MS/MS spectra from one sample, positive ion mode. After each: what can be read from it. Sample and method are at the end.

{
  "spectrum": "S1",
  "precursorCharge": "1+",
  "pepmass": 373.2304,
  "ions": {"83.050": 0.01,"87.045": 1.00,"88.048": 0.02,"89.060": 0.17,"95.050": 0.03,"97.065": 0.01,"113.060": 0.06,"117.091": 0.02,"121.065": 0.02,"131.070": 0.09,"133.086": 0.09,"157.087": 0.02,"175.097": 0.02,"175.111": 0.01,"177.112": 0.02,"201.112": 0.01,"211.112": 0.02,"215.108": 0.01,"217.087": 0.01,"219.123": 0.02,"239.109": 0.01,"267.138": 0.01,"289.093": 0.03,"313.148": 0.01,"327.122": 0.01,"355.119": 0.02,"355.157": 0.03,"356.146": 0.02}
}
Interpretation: Small ions: 133.086 C6H13O3+, 131.070 C6H11O3+, 113.060 C6H9O2+, 89.060 C4H9O2+, 87.045 C4H7O2+. It comes off at 271 s.

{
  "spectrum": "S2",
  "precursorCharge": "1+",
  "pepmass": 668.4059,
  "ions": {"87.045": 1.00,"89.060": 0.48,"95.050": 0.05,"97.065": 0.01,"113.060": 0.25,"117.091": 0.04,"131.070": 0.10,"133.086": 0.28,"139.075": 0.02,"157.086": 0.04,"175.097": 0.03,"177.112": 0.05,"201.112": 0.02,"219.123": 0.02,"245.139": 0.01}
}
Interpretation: Small ions: 133.086 C6H13O3+, 131.070 C6H11O3+, 113.060 C6H9O2+, 95.050 C6H7O+, 89.060 C4H9O2+, 87.045 C4H7O2+. It comes off at 271 s.

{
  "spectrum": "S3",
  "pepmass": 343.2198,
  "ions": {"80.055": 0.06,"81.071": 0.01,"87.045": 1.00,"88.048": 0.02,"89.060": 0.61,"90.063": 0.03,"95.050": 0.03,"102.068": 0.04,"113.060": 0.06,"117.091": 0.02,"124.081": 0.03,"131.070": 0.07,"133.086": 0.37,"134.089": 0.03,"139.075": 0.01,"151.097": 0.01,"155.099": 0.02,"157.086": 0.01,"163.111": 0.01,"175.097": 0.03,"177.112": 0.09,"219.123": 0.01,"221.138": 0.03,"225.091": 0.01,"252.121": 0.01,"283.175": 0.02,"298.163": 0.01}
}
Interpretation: Small ions: 133.086 C6H13O3+, 131.070 C6H11O3+, 113.060 C6H9O2+, 89.060 C4H9O2+, 87.045 C4H7O2+. It comes off at 273 s.

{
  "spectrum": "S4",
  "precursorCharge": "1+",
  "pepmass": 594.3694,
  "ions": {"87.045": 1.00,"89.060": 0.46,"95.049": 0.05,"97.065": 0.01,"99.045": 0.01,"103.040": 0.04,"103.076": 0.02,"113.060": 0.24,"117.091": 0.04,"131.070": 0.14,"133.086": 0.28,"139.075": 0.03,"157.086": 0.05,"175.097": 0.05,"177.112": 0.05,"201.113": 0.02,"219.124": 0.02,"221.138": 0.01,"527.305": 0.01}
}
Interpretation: Ion C25H56NO14+, likely [M+NH4]+ of C25H52O14; structure open. Estimated probability 0.79. It comes off at 273 s.
Peaks: 87.045 = C4H7O2+; 89.060 = C4H9O2+; 95.049 = C6H7O+; 113.060 = C6H9O2+; 117.091 = C6H13O2+; 131.070 = C6H11O3+; 133.086 = C6H13O3+; 157.086 = C8H13O3+; 175.097 = C8H15O4+; 177.112 = C8H17O4+

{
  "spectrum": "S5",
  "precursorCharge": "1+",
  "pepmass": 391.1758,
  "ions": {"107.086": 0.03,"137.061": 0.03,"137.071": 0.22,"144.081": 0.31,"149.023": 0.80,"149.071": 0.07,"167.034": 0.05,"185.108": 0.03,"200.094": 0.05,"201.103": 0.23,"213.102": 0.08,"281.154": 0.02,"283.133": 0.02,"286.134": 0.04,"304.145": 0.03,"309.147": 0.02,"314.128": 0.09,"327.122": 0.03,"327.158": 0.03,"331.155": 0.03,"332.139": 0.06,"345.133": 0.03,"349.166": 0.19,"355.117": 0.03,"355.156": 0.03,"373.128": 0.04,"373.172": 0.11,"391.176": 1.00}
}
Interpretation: Formula candidates: C22H23N4O3+, score 0.35. Losses from the precursor: C2H2O to 349.166. Small ions: 149.023 C8H5O3+, 144.081 C10H10N+, 137.071 C7H9N2O+. It comes off at 273 s.

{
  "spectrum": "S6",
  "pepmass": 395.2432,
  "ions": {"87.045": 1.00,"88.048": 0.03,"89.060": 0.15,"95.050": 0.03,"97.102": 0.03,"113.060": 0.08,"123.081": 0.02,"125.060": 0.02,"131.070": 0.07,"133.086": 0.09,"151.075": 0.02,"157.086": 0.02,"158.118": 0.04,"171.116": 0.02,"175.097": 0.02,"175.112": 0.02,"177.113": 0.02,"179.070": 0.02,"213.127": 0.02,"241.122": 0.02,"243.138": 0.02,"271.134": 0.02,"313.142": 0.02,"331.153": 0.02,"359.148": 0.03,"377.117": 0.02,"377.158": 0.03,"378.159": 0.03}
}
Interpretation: Formula candidates: C22H35O6+, score 0.35. Small ions: 133.086 C6H13O3+, 131.070 C6H11O3+, 113.060 C6H9O2+, 89.060 C4H9O2+, 87.045 C4H7O2+. It comes off at 275 s.

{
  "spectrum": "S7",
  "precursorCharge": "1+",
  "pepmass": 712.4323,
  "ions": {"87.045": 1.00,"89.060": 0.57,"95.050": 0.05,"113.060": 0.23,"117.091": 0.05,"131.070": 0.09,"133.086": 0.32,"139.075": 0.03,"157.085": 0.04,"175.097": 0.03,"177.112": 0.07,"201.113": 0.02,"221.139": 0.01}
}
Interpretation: Small ions: 133.086 C6H13O3+, 131.070 C6H11O3+, 117.091 C6H13O2+, 113.060 C6H9O2+, 95.050 C6H7O+, 89.060 C4H9O2+, 87.045 C4H7O2+. It comes off at 280 s.

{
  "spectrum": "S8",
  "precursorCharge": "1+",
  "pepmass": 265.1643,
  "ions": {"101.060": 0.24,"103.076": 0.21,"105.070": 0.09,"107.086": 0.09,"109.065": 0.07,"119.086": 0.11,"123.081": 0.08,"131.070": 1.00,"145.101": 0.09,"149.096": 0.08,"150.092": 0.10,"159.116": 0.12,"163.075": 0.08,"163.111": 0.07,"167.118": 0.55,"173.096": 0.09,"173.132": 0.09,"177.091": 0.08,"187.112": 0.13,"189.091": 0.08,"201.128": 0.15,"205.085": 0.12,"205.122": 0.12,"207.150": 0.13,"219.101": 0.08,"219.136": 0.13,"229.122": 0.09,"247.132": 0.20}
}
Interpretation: Ion C12H25O6+, likely [M+H]+ of C12H24O6; structure open. It comes off at 281 s.

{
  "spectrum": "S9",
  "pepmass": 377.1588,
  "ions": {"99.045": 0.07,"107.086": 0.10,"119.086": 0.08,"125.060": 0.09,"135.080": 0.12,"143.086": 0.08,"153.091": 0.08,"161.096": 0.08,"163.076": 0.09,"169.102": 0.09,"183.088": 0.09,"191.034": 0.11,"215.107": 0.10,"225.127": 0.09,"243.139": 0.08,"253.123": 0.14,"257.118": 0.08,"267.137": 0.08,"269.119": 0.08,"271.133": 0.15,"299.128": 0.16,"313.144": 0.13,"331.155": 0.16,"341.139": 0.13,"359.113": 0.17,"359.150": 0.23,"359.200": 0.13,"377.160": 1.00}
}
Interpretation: Likely Ailanthone, C=C1C(O)C2(O)OCC34C(CC5C(C)=CC(=O)C(O)C5(C)C23)OC(=O)CC14 or a close isomer (C20H24O7, [M+H]+). Estimated probability 0.80. It comes off at 285 s.
Peaks: 99.045 = C5H7O2+; 107.086 = C8H11+; 119.086 = C9H11+; 125.060 = C7H9O2+; 135.080 = C9H11O+; 143.086 = C11H11+; 153.091 = C9H13O2+; 161.096 = C11H13O+; 163.076 = C10H11O2+; 169.102 = C13H13+; 191.034 = C10H7O4+; 215.107 = C14H15O2+; 225.127 = C16H17O+; 243.139 = C16H19O2+; 253.123 = C17H17O2+; 257.118 = C16H17O3+; 271.133 = C17H19O3+; 299.128 = C18H19O4+; 313.144 = C19H21O4+; 331.155 = C19H23O5+; 341.139 = C20H21O5+; 359.150 = C20H23O6+; 377.160 = C20H25O7+ (precursor)
Possible structures for C20H24O7 [M+H]+ (probability): Ailanthone, C=C1C(O)C2(O)OCC34C(CC5C(C)=CC(=O)C(O)C5(C)C23)OC(=O)CC14 (43%); Shinjudilactone, CC1=CC(=O)C(O)C2(C)C1CC1OC(=O)CC3C(C)C4(O)C(=O)OCC13C42 (8%); CC1C(=O)OC2CC34C5CC(C(C)(C)C)C36CC(=O)OC6OC4(C(=O)O5)C21 (4%); other (45%)

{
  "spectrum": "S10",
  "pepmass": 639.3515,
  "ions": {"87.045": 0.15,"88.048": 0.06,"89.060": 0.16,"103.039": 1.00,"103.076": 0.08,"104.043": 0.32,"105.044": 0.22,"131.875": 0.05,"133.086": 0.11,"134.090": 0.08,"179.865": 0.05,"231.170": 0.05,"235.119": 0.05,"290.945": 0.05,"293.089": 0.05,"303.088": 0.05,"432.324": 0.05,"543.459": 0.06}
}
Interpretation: Small ions: 103.076 C5H11O2+, 103.039 C4H7O3+, 89.060 C4H9O2+, 87.045 C4H7O2+. It comes off at 287 s.

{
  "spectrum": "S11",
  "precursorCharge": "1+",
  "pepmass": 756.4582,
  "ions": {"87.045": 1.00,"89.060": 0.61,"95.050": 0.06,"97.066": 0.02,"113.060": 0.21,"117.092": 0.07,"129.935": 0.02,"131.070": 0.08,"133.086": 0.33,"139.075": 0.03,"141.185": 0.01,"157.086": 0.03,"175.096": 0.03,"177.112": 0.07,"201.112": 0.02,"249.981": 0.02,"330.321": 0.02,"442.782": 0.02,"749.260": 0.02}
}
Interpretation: Small ions: 133.086 C6H13O3+, 131.070 C6H11O3+, 117.092 C6H13O2+, 113.060 C6H9O2+, 95.050 C6H7O+, 89.060 C4H9O2+, 87.045 C4H7O2+. It comes off at 288 s.

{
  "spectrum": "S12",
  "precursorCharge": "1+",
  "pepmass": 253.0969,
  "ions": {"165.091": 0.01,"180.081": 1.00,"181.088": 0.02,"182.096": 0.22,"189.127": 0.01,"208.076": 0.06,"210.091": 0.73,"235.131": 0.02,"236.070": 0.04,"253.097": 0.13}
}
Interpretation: Tentatively Oxcarbazepine, NC(=O)N1c2ccccc2CC(=O)c2ccccc21 (C15H12N2O2, [M+H]+). Estimated probability 0.61. It comes off at 290 s.
Peaks: 180.081 = C13H10N+; 182.096 = C13H12N+; 208.076 = C14H10NO+; 210.091 = C14H12NO+; 236.070 = C15H10NO2+; 253.097 = C15H13N2O2+ (precursor)
Possible structures for C15H12N2O2 [M+H]+ (probability): Oxcarbazepine, NC(=O)N1c2ccccc2CC(=O)c2ccccc21 (61%); Carbamazepine-10,11-epoxide, NC(=O)N1c2ccccc2C2OC2c2ccccc21 (19%); other (20%)

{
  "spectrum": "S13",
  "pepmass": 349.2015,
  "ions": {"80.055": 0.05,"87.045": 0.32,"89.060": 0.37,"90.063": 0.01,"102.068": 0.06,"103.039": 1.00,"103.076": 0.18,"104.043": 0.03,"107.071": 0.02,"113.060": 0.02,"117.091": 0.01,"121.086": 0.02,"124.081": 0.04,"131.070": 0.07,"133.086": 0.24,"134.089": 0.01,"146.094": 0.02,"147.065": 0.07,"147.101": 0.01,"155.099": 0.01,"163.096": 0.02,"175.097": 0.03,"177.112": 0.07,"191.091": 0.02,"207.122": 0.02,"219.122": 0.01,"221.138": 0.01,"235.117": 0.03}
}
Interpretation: Best ion formula, uncertain: C20H29O5+. This scan alone may not settle the call. Estimated probability 0.73. It comes off at 293 s.
Peaks: 87.045 = C4H7O2+; 103.039 = C4H7O3+; 103.076 = C5H11O2+; 131.070 = C6H11O3+; 147.065 = C6H11O4+

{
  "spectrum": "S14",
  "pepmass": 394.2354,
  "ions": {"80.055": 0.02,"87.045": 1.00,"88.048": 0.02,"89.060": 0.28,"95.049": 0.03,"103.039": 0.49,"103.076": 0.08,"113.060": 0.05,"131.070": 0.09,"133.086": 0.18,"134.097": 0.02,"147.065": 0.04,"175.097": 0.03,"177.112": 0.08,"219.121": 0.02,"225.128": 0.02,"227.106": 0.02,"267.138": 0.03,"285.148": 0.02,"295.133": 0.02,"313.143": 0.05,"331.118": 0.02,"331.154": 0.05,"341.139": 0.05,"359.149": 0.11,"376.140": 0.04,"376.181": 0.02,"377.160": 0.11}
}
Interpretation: Formula candidates: C18H37NO6P+, score 0.17. Small ions: 133.086 C6H13O3+, 131.070 C6H11O3+, 113.060 C6H9O2+, 103.076 C5H11O2+, 103.039 C4H7O3+, 89.060 C4H9O2+, 87.045 C4H7O2+. It comes off at 294 s.

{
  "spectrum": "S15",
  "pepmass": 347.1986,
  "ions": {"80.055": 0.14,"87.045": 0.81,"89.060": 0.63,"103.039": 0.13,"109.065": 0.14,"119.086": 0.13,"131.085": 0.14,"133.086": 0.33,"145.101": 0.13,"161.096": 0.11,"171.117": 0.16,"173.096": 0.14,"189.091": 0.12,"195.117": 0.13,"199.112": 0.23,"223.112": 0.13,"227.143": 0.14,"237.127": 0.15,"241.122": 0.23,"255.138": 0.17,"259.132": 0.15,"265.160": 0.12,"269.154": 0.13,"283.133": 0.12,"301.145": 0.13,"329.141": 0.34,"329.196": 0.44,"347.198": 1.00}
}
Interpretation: Small ions: 173.096 C12H13O+, 171.117 C13H15+, 145.101 C11H13+, 133.086 C6H13O3+, 131.085 C10H11+, 119.086 C9H11+, 109.065 C7H9O+, 103.039 C4H7O3+, 89.060 C4H9O2+, 87.045 C4H7O2+. It comes off at 298 s.

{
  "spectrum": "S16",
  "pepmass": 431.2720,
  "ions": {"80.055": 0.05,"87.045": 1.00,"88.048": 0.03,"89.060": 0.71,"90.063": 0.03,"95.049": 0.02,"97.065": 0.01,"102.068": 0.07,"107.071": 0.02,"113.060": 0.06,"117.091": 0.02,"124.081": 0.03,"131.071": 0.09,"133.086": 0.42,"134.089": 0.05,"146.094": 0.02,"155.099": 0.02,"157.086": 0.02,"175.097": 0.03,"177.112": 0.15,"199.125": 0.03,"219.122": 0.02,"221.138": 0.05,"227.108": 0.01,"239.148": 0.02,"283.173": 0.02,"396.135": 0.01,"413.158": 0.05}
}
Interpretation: Small ions: 133.086 C6H13O3+, 131.071 C6H11O3+, 113.060 C6H9O2+, 89.060 C4H9O2+, 87.045 C4H7O2+. It comes off at 299 s.

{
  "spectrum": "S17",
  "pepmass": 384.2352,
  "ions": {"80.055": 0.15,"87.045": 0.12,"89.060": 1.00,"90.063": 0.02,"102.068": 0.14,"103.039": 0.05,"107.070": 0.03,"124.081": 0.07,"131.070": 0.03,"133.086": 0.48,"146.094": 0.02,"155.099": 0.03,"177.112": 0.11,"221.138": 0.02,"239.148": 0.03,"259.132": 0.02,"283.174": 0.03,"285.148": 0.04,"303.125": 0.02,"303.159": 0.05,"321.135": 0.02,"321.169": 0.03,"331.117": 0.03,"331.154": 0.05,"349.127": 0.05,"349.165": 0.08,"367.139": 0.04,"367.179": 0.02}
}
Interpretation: Small ions: 133.086 C6H13O3+, 89.060 C4H9O2+, 87.045 C4H7O2+. It comes off at 305 s.

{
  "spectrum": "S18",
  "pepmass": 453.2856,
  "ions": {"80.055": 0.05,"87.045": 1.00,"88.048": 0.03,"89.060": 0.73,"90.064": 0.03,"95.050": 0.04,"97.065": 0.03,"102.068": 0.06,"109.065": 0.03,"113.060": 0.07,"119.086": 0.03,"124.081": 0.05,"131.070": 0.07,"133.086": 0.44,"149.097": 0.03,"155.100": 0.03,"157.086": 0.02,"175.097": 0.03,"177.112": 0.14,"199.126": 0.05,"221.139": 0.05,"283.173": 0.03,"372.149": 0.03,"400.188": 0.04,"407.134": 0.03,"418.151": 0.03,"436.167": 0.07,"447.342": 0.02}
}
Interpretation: Formula candidates: C25H41O7+, score 0.15. Small ions: 133.086 C6H13O3+, 131.070 C6H11O3+, 113.060 C6H9O2+, 89.060 C4H9O2+, 87.045 C4H7O2+. It comes off at 308 s.

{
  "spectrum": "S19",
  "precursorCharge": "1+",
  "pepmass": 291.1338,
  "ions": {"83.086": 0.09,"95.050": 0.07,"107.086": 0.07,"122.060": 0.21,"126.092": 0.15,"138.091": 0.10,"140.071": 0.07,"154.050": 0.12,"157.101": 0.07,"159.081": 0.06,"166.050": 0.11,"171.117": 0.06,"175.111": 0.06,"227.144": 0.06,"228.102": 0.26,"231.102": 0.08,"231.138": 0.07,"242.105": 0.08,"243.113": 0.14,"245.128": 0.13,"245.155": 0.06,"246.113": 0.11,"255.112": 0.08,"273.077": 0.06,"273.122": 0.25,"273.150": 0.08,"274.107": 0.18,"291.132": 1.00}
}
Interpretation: Losses from the precursor: NH3 to 274.107, 2 H2O to 255.112, CH3NO to 246.113, CH2O2 to 245.128. Small ions: 154.050 C7H8NO3+, 140.071 C7H10NO2+, 138.091 C8H12NO+, 126.092 C7H12NO+, 122.060 C7H8NO+, 107.086 C8H11+, 95.050 C6H7O+, 83.086 C6H11+. It comes off at 308 s.

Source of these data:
Source given for the study: environmental samples
MS platform: Q Exactive
Preparation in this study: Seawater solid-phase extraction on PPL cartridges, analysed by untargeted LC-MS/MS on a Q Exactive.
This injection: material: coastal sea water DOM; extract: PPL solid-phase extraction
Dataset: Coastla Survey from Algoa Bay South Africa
